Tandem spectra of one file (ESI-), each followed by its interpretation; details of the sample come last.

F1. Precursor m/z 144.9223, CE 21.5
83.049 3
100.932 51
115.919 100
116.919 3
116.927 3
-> Reads as inorganic or metal-containing ion. tR 11.9 min.

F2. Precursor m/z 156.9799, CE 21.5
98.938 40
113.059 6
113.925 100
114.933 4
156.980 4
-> Reads as inorganic or metal-containing ion. tR 11.9 min.

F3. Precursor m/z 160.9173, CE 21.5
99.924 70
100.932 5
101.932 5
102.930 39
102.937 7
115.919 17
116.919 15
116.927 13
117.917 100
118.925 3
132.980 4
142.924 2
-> Reads as inorganic or metal-containing ion. The spectrum may be mixed. tR 11.9 min.

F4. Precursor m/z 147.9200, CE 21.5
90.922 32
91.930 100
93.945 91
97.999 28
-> Reads as inorganic or metal-containing ion. tR 11.9 min.

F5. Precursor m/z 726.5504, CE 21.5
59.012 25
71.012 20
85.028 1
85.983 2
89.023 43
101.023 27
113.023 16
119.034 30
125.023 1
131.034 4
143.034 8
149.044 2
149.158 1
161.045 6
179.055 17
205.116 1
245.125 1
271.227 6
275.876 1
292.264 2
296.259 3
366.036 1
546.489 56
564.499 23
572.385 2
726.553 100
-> Ion formula probably C41H76NO9-. tR 11.9 min.

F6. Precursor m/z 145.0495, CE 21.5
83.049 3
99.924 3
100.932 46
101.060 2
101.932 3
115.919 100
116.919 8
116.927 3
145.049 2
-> Reads as inorganic or metal-containing ion. The spectrum may be mixed. tR 11.9 min.

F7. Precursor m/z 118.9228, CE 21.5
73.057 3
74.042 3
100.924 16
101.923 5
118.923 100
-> Reads as inorganic or metal-containing ion. The spectrum may be mixed. tR 11.8 min.

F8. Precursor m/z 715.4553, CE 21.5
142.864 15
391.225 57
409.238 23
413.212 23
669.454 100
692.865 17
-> Composition C38H68O10P-; not identified further. This scan alone may not settle the call. tR 11.8 min.

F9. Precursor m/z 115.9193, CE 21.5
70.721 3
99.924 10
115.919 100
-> Reads as inorganic or metal-containing ion. This scan alone may not settle the call. tR 11.9 min.

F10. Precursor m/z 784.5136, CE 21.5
94.126 3
255.232 32 C16H31O2-
261.809 3
277.217 100 C18H29O2-
279.233 5 C18H31O2-
382.410 4
444.816 3
462.233 3
524.300 5 C24H47NO9P-
738.470 5 C40H69NO9P- (loss of C2H6O)
784.513 98 C42H75NO10P- (precursor)
-> Ion formula probably C42H75NO10P-. Class: Glycerophospholipids. tR 11.8 min.

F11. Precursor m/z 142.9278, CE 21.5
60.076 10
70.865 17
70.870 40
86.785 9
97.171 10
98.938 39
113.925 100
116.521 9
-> Reads as inorganic or metal-containing ion. This scan alone may not settle the call. tR 11.9 min.

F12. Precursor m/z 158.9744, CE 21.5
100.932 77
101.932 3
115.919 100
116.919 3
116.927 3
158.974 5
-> Reads as inorganic or metal-containing ion. tR 12.0 min.

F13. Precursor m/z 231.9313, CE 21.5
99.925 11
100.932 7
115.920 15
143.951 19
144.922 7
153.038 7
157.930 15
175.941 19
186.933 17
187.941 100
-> Reads as inorganic or metal-containing ion. tR 11.9 min.

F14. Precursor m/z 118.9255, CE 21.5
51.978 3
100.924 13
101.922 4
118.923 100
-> Reads as inorganic or metal-containing ion. This scan alone may not settle the call. The spectrum may be mixed. tR 11.9 min.

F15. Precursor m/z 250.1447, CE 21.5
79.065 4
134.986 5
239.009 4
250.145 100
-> Reads as inorganic or metal-containing ion. This scan alone may not settle the call. tR 11.9 min.

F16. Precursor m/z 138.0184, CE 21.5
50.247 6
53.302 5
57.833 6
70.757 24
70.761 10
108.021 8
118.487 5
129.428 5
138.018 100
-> Reads as inorganic or metal-containing ion. This scan alone may not settle the call. tR 11.8 min.

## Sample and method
Species: Solanum lycopersicum
MS platform: Thermo Q Exactive Plus Orbitrap
Preparation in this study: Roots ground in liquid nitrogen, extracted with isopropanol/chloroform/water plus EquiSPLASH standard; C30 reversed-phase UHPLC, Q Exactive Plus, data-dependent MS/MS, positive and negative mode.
Treatment: control (no waterlogging)
Extract: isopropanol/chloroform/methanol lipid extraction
Material: roots
Method: C30 reversed phase, negative mode
Strain: Moneymaker
Data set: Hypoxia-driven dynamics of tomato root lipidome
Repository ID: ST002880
